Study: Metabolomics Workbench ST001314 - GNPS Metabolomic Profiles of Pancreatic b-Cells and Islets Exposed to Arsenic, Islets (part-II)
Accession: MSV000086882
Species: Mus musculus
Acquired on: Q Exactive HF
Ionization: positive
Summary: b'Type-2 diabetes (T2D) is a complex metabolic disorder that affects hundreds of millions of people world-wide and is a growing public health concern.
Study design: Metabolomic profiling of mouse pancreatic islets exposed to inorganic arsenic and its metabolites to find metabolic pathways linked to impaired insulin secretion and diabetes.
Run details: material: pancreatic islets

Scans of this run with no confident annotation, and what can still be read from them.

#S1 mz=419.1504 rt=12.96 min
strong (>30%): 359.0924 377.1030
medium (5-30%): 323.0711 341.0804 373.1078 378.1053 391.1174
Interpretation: Neutral losses: C3H6 to 377.1030, C2H6O to 373.1078.

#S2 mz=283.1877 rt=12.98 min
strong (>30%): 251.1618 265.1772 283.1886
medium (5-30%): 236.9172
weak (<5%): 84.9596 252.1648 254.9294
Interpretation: Likely formula C14H28O4 ([M+Na]+, ion C14H28NaO4+).
Peaks: 251.1618 = C13H24NaO3+ (CH4O lost); 265.1772 = C14H26NaO3+ (H2O lost); 283.1886 = C14H28NaO4+ (precursor)

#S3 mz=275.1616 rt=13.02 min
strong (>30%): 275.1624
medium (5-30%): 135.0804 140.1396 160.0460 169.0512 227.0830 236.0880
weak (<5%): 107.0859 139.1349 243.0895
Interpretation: No annotation.

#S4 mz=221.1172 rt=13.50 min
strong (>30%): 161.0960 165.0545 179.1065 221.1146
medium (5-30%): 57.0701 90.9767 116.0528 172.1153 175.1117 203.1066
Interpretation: Neutral losses: H2O to 203.1066, C2H2O to 179.1065, C4H8 to 165.0545, C2H4O2 to 161.0960.

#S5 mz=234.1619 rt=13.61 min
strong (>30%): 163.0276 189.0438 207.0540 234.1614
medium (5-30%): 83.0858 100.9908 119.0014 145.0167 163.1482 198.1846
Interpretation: Neutral losses: HCl to 198.1846.

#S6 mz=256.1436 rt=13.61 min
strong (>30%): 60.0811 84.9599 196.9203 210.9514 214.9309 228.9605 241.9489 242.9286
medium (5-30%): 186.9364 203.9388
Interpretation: Not annotated.

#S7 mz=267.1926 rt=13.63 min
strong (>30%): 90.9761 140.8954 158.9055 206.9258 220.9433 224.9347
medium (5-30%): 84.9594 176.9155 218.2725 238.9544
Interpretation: No confident match or formula.

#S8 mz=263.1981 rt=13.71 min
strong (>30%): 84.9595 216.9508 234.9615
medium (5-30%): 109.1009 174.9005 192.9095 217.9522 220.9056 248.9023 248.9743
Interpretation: Reads as inorganic or metal-containing ion.

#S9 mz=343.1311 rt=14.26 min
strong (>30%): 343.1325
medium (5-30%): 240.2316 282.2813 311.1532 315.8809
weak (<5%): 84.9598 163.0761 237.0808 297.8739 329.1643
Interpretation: Unknown.

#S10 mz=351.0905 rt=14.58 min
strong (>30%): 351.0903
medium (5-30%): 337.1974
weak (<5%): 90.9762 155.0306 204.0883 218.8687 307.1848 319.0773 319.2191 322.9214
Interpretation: Unassigned.

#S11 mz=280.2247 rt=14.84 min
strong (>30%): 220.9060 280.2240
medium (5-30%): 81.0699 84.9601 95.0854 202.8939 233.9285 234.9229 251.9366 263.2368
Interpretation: The ion is C15H31NNaO2+. This ion alone may not settle the call. Some main peaks are unassigned, so the spectrum may be mixed.

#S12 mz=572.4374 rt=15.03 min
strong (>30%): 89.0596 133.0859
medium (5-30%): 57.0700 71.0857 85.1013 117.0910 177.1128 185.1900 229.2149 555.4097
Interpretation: [M+NH4]+ of C28H58O10; a weak lead is CCCCCCCCCCOCCOCCOCCOCCOCCOCCOCCOCCOCCO or something close to it. Class: Organooxygen compounds.
Possible structures for C28H58O10 [M+NH4]+ (probability): CCCCCCCCCCOCCOCCOCCOCCOCCOCCOCCOCCOCCO: 53%; CC(C)CCCCCCCOCCOCCOCCOCCOCCOCCOCCOCCOCCO: 4%; none of these: 43%
Peaks: 57.0700 = C4H9+; 71.0857 = C5H11+; 85.1013 = C6H13+; 89.0596 = C4H9O2+; 117.0910 = C6H13O2+; 133.0859 = C6H13O3+; 177.1128 = C8H17O4+; 185.1900 = C12H25O+; 555.4097 = C28H59O10+ (NH3 lost)
